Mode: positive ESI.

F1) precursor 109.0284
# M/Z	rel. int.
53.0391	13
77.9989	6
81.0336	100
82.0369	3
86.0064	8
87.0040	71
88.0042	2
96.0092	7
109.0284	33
Composition C6H5O2+; not identified further. Eluted at 0.1 min.
Possible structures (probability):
  5-Hydroxymethyl-2-furancarboxaldehyde, O=Cc1ccc(CO)o1 as [M+H-H2O]+ (0.30)
  1,4-benzoquinone, O=C1C=CC(=O)C=C1 as [M+H]+ (0.10)
  1,2-Benzoquinone, O=C1C=CC=CC1=O as [M+H]+ (0.06)
  not listed (0.54)
Assigned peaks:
  53.0391 C4H5+ (C2O2 lost)
  81.0336 C5H5O+ (CO lost)
  109.0284 C6H5O2+ (precursor)

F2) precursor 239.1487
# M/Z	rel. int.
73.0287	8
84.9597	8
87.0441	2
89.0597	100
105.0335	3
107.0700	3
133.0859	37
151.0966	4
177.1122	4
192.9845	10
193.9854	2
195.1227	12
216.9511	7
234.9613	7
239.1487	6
Likely pentaethylene glycol, OCCOCCOCCOCCOCCO (C10H22O6, [M+H]+). Eluted at 0.2 min.
Possible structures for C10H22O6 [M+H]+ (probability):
  pentaethylene glycol, OCCOCCOCCOCCOCCO (0.85)
  not listed (0.15)
Assigned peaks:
  73.0287 C3H5O2+
  89.0597 C4H9O2+ (*CCOCCO)
  133.0859 C6H13O3+ (*CCOCCOCCO)
  151.0966 C6H15O4+ (*OCCOCCOCCO)
  195.1227 C8H19O5+ (C2H4O lost)
  239.1487 C10H23O6+ (precursor)

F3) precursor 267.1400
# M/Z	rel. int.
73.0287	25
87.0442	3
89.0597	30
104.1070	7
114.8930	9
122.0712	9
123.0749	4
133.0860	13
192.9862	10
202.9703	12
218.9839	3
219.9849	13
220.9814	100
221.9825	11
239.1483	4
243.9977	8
Fragments with one fitting formula: 122.0712 C6H8N3+, 89.0597 C4H9O2+, 73.0287 C3H5O2+. Commonly read as 89.0597 (polyethylene glycol unit), though other structures fit. Eluted at 0.2 min.

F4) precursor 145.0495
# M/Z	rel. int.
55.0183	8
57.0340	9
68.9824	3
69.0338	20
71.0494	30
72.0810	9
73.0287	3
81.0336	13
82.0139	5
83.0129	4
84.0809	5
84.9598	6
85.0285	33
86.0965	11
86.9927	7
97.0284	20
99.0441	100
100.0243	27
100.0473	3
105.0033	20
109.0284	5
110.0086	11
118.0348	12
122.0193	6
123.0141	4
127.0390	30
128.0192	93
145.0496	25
Mass differences fit H2O to 127.0390, CH2O2 to 99.0441, C2H4O2 to 85.0285, C2H2O3 to 71.0494. Fragments with one fitting formula: 127.0390 C6H7O3+, 99.0441 C5H7O2+, 97.0284 C5H5O2+, 85.0285 C4H5O2+, 81.0336 C5H5O+, 71.0494 C4H7O+, 69.0338 C4H5O+, 57.0340 C3H5O+, 55.0183 C3H3O+. Eluted at 0.2 min.

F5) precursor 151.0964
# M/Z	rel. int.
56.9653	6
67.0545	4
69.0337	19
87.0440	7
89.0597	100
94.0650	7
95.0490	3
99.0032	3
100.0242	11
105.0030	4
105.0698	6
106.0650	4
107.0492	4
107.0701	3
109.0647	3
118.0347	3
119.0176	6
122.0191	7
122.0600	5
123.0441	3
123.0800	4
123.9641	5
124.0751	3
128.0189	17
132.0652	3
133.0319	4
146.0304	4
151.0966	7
Tentatively Triethylene glycol, OCCOCCOCCO (C6H14O4, [M+H]+). Eluted at 0.4 min.
Possible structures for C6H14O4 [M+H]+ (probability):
  Triethylene glycol, OCCOCCOCCO (0.66)
  not listed (0.34)
Assigned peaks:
  69.0337 C4H5O+ (C2H10O3 lost)
  87.0440 C4H7O2+ (C2H8O2 lost)
  89.0597 C4H9O2+ (C2H6O2 lost)
  151.0966 C6H15O4+ (precursor)

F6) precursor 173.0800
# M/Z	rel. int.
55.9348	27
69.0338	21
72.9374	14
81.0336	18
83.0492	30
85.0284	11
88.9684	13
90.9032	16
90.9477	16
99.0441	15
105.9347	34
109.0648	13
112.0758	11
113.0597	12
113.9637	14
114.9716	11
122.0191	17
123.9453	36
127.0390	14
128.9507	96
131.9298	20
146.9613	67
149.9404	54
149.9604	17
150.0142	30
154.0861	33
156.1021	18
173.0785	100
Mass differences fit C2H6O to 127.0390, C2H4O2 to 113.0597, CH2O2 + H2O to 109.0648. Fragments with one fitting formula: 127.0390 C6H7O3+, 113.0597 C6H9O2+, 112.0758 C6H10NO+, 109.0648 C7H9O+, 99.0441 C5H7O2+, 85.0284 C4H5O2+, 83.0492 C5H7O+, 81.0336 C5H5O+, 69.0338 C4H5O+. Eluted at 0.4 min.

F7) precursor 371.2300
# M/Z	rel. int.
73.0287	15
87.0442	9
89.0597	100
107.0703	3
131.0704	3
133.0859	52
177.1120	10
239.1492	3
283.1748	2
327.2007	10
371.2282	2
[M+H]+ of C16H34O9; probably Octaethylene glycol, OCCOCCOCCOCCOCCOCCOCCOCCO or a near isomer. Eluted at 0.4 min.
Possible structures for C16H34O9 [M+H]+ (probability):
  Octaethylene glycol, OCCOCCOCCOCCOCCOCCOCCOCCO (0.46)
  not listed (0.54)
Assigned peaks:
  73.0287 C3H5O2+
  87.0442 C4H7O2+
  89.0597 C4H9O2+
  133.0859 C6H13O3+
  177.1120 C8H17O4+
  327.2007 C14H31O8+ (C2H4O lost)
  371.2282 C16H35O9+ (precursor)

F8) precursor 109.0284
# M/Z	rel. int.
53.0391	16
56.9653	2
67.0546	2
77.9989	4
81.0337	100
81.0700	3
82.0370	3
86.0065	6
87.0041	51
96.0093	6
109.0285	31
Composition C6H5O2+; not identified further. Eluted at 0.5 min.
Possible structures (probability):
  5-Hydroxymethyl-2-furancarboxaldehyde, O=Cc1ccc(CO)o1 as [M+H-H2O]+ (0.30)
  1,4-benzoquinone, O=C1C=CC(=O)C=C1 as [M+H]+ (0.10)
  1,2-Benzoquinone, O=C1C=CC=CC1=O as [M+H]+ (0.06)
  not listed (0.54)
Assigned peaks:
  53.0391 C4H5+ (C2O2 lost)
  81.0337 C5H5O+ (CO lost)
  109.0285 C6H5O2+ (precursor)

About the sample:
Source given for the study: environmental samples
Instrument: Q Exactive
Preparation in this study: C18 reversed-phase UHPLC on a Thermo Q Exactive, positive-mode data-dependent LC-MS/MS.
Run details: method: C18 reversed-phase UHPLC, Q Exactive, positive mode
Data set: EMP 500 Metabolomics
